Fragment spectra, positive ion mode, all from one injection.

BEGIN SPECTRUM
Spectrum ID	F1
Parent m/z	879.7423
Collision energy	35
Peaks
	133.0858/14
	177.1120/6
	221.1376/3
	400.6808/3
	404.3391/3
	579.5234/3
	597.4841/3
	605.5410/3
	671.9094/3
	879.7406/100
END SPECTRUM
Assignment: Likely formula C55H100O6 ([M+Na]+, ion C55H100NaO6+). Class: Glycerolipids. A better scan would help confirm this. Confidence 0.91. The spectrum may be mixed. RT 764 s.
Peak formulas, by exact mass: 597.4841 = C37H66NaO4+ | 879.7406 = C55H100NaO6+ precursor

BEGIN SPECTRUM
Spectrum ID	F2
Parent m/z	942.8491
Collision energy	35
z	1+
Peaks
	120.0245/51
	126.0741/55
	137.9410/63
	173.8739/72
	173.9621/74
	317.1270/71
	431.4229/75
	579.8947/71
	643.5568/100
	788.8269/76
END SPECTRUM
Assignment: The ion is C60H112NO6+. Much of the strong signal is not assigned to this ion. RT 766 s.

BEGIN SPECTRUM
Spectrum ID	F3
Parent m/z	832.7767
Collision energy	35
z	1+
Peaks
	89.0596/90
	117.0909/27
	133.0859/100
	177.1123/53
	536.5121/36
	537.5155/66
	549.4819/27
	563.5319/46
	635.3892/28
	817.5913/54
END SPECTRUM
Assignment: The ion is C53H102NO5+. A better scan would help confirm this. RT 766 s.

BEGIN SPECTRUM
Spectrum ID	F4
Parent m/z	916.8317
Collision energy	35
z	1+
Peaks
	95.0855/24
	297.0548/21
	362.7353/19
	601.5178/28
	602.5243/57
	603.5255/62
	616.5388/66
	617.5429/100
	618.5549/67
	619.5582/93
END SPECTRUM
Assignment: The ion is C58H110NO6+. RT 765 s.

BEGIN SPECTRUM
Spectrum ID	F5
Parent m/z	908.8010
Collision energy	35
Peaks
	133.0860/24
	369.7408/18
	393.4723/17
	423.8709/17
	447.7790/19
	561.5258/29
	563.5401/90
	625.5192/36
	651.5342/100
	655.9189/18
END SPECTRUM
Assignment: Fragments with one fitting formula: 133.0860 C6H13O3+. RT 765 s.

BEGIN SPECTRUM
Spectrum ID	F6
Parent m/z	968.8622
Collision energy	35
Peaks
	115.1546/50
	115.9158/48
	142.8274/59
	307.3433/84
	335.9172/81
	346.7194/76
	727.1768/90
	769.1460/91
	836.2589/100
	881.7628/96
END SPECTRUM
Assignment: Tentative composition C62H114NO6+. A better scan would help confirm this. Much of the strong signal is not assigned to this ion. RT 765 s.

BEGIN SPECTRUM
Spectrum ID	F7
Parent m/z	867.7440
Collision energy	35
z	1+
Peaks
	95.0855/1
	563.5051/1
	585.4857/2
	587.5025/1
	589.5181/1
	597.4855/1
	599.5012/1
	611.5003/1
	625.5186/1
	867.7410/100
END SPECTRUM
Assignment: Likely formula C54H100O6 ([M+Na]+, ion C54H100NaO6+). Class: Glycerolipids. Confidence 0.90. RT 764 s.
Peak formulas, by exact mass: 95.0855 = C7H11+ | 563.5051 = C36H67O4+ | 597.4855 = C37H66NaO4+ | 611.5003 = C38H68NaO4+ | 625.5186 = C39H70NaO4+ | 867.7410 = C54H100NaO6+ precursor

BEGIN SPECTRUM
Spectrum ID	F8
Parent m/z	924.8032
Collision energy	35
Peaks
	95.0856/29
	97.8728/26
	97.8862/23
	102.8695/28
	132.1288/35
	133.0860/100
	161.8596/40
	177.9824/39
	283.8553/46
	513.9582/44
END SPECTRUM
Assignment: Likely formula C59H102O6 ([M+NH4]+, ion C59H106NO6+). Much of the strong signal is not assigned to this ion. The spectrum may be mixed. RT 765 s.

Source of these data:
Organism or sample type: Homo sapiens
MS platform: Obitrap ID-X Tribrid
Material: tibial bone
Time: 2-10 days (fresh, pre-placement)
Clinical group: deceased body donor
Decomposition stage: Fresh
Method: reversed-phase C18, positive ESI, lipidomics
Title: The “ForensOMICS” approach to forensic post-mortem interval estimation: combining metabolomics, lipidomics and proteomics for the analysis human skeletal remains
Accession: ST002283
